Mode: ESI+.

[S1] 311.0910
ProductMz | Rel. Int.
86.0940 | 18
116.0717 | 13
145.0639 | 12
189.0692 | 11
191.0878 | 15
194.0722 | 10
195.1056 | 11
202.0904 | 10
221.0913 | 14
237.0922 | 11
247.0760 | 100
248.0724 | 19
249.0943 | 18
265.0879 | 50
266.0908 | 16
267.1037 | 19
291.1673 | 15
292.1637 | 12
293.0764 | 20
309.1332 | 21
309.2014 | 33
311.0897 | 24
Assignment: Ion formula C18H15O5+; adduct and structure open. RT = 183 s

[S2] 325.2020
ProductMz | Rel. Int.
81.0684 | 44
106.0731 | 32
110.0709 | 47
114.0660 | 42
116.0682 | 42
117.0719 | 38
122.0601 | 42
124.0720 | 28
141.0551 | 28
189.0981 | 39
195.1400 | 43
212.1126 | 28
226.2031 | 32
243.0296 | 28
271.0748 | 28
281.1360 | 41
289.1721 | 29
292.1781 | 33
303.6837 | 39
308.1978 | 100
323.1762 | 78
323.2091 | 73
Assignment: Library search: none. Formula: undetermined. Low-mass fragments fit 141.0551 C7H9O3+, 122.0601 C7H8NO+, 114.0660 C4H8N3O+, 110.0709 C5H8N3+. RT = 192 s

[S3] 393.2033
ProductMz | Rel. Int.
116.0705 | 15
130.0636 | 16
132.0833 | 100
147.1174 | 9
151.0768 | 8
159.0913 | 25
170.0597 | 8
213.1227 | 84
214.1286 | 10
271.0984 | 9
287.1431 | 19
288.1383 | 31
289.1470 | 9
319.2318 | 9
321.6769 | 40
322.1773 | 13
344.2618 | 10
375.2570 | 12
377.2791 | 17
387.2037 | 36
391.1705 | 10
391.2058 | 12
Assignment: Tentative composition C21H25N6O2+. RT = 216 s

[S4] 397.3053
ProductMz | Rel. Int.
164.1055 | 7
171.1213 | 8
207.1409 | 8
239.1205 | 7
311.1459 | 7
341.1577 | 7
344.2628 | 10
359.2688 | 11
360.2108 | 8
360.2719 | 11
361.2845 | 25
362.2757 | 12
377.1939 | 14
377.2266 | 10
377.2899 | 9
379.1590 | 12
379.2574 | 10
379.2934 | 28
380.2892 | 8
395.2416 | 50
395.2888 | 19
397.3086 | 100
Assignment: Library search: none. Formula: undetermined. Neutral losses: 2 H2O to 361.2845. RT = 222 s

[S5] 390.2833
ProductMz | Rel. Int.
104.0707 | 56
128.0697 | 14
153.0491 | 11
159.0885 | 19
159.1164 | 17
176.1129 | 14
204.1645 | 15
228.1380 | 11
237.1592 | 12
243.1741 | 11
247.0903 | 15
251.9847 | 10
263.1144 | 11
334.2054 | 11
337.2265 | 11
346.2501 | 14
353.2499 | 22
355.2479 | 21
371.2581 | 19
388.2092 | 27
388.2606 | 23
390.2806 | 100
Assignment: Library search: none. Formula: undetermined. Low-mass fragments fit 159.1164 C12H15+, 104.0707 C4H10NO2+. RT = 223 s

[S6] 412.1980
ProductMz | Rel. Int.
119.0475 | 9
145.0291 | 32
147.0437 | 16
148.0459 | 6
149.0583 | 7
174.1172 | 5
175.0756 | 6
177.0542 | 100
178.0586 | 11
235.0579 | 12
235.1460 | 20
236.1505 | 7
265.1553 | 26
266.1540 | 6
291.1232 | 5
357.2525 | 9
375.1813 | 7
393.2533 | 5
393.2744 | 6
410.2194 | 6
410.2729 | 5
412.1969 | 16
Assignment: Tentative composition C21H26N5O4+. RT = 229 s.
Peak assignments: 145.0291 = C9H5O2+ | 147.0437 = C9H7O2+ | 175.0756 = C11H11O2+ | 177.0542 = C10H9O3+ | 235.0579 = C10H9N3O4+• | 265.1553 = C14H21N2O3+ | 266.1540 = C18H20NO+ | 291.1232 = C17H15N4O+ | 412.1969 = C21H26N5O4+ precursor

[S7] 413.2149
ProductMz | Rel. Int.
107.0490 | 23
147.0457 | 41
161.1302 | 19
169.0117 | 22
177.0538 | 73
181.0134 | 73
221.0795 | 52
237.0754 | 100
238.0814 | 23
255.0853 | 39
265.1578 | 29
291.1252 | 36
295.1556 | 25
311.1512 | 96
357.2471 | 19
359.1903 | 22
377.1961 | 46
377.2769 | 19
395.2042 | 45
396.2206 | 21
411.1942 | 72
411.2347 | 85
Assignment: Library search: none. Formula: undetermined. Neutral losses: H2O to 395.2042. Low-mass fragments fit 107.0490 C7H7O+. RT = 232 s

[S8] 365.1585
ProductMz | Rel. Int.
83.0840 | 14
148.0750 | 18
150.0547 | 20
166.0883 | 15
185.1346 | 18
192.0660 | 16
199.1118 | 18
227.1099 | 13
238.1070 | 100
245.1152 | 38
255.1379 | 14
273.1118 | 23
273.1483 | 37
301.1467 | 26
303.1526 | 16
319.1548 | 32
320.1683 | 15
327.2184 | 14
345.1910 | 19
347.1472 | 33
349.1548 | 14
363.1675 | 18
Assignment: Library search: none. Formula: undetermined. Neutral losses: H2O to 347.1472. RT = 236 s

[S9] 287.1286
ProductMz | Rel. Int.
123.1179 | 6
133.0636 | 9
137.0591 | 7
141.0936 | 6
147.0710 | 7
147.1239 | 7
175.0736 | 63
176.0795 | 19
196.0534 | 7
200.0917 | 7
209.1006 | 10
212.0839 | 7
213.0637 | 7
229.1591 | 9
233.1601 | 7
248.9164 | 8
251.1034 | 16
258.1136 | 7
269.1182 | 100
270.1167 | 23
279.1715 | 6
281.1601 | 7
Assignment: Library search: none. Formula: undetermined. Neutral losses: H2O to 269.1182. Low-mass fragments fit 147.1239 C5H15N4O+. RT = 256 s

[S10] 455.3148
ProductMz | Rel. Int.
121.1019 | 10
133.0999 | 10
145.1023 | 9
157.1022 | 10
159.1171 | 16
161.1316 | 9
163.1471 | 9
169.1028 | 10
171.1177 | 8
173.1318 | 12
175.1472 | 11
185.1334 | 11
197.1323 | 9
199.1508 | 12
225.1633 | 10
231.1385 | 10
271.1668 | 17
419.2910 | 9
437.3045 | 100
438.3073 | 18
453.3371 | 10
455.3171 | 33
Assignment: Tentative composition C29H43O4+. RT = 293 s.
Peak assignments: 121.1019 = C9H13+ | 159.1171 = C12H15+ | 161.1316 = C12H17+ | 171.1177 = C13H15+ | 173.1318 = C13H17+ | 175.1472 = C13H19+ | 185.1334 = C14H17+ | 197.1323 = C15H17+ | 225.1633 = C17H21+ | 231.1385 = C15H19O2+ | 437.3045 = C29H41O3+ | 455.3171 = C29H43O4+ precursor

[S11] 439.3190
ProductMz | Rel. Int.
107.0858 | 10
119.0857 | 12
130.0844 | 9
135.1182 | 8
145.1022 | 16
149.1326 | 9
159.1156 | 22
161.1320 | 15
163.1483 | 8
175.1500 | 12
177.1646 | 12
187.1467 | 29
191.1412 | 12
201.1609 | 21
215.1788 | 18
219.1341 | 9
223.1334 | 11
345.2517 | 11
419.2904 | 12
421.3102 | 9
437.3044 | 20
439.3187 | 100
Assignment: Ion formula C29H43O3+; adduct and structure open. A better scan would help confirm this. RT = 310 s

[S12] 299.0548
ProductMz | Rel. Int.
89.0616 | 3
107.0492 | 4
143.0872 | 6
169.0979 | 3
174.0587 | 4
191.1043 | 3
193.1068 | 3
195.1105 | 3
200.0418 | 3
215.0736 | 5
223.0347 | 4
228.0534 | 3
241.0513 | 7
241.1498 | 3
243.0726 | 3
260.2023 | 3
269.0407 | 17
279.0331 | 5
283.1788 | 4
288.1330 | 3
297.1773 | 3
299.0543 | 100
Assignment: Tentative composition C16H11O6+. A better scan would help confirm this. RT = 315 s

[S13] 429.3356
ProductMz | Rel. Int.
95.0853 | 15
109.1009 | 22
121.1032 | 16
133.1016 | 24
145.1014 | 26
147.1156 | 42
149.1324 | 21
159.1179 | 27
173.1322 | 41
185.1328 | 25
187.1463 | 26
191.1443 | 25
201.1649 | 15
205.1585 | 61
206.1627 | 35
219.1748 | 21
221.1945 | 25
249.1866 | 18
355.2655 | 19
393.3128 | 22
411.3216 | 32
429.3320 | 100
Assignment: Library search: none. Formula: undetermined. Low-mass fragments fit 173.1322 C13H17+, 149.1324 C11H17+, 145.1014 C11H13+, 133.1016 C10H13+, 109.1009 C8H13+, 95.0853 C7H11+. RT = 315 s

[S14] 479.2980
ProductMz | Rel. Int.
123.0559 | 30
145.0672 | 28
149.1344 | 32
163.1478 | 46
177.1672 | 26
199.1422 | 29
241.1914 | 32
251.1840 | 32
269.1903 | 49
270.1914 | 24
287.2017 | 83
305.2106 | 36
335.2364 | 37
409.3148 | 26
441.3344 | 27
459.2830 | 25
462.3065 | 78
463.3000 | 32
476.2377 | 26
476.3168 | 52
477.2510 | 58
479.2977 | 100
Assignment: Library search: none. Formula: undetermined. Low-mass fragments fit 163.1478 C12H19+, 123.0559 C6H7N2O+. RT = 322 s

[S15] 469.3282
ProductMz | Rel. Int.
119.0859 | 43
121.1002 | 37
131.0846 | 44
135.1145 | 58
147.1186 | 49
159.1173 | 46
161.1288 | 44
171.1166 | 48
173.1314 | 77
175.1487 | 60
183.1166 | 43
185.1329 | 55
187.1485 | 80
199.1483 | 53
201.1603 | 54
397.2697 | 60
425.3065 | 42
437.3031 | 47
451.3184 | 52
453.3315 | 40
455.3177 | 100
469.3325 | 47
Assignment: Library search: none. Formula: undetermined. Neutral losses: H2O to 451.3184, CH4O to 437.3031. Low-mass fragments fit 171.1166 C13H15+, 161.1288 C7H17N2O2+, 159.1173 C12H15+, 119.0859 C9H11+. RT = 328 s

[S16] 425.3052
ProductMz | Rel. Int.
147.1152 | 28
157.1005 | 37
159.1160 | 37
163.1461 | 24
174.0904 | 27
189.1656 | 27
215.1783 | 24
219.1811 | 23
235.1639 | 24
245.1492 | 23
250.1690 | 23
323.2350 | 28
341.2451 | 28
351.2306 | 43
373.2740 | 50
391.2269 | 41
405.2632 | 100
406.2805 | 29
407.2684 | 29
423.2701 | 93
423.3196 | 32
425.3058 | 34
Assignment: Tentative composition C28H41O3+. Much of the strong signal is not assigned to this ion. RT = 331 s

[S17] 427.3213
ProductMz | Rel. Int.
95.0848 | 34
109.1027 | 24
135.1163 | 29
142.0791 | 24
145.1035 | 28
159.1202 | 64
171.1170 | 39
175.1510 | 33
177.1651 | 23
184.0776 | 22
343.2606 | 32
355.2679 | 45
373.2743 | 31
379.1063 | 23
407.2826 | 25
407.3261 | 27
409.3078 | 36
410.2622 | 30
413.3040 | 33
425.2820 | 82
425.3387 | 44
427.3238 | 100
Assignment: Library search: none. Formula: undetermined. Low-mass fragments fit 171.1170 C13H15+, 135.1163 C10H15+, 95.0848 C7H11+. RT = 342 s

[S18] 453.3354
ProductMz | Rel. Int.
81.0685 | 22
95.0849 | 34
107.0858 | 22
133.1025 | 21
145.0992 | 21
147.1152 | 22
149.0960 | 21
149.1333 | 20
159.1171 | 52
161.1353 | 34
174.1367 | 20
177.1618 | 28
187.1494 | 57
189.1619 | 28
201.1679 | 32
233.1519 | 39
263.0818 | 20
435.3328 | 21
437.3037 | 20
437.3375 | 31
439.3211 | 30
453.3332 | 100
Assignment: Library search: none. Formula: undetermined. Low-mass fragments fit 159.1171 C12H15+, 149.0960 C10H13O+, 107.0858 C8H11+, 95.0849 C7H11+. RT = 345 s

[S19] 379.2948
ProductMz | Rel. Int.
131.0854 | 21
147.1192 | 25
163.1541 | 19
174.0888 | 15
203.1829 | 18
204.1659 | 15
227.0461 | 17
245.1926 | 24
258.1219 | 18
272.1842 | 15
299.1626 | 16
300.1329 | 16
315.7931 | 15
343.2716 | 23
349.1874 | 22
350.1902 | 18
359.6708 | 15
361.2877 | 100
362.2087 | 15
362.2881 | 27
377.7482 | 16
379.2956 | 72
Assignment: Tentative composition C22H39N2O3+. A better scan would help confirm this. Much of the strong signal is not assigned to this ion. RT = 359 s

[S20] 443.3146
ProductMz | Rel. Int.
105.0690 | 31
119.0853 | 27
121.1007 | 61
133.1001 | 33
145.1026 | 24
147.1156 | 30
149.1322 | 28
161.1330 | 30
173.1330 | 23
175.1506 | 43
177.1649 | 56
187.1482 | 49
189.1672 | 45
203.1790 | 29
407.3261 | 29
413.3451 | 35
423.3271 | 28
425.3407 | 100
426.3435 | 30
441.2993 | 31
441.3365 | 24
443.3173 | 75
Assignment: Tentative composition C28H43O4+. RT = 396 s

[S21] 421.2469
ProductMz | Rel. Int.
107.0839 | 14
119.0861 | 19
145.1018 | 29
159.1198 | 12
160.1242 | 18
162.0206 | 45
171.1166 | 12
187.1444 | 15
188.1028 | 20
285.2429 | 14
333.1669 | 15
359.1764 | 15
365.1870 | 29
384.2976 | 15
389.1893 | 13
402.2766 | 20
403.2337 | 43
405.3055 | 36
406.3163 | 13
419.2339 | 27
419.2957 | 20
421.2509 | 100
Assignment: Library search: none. Formula: undetermined. Low-mass fragments fit 171.1166 C13H15+, 145.1018 C11H13+, 119.0861 C9H11+. RT = 398 s

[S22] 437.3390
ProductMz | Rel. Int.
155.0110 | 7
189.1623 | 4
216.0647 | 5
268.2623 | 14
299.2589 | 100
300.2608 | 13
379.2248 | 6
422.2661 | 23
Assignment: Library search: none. Candidate ion formulas, none certain: C23H50O5P+ (score 0.13, explains 38%). RT = 425 s

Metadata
Sample origin: Mus musculus
Acquired on: maXis
Preparation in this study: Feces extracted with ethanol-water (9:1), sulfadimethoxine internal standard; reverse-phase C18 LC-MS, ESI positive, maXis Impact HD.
Time: 4 months
Treatment: normal chow diet
Material: feces
Antibiotics: none
Strain: FVB
Method: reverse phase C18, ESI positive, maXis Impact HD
Extract: ethanol-water (9:1)
Health: no IgA
Project: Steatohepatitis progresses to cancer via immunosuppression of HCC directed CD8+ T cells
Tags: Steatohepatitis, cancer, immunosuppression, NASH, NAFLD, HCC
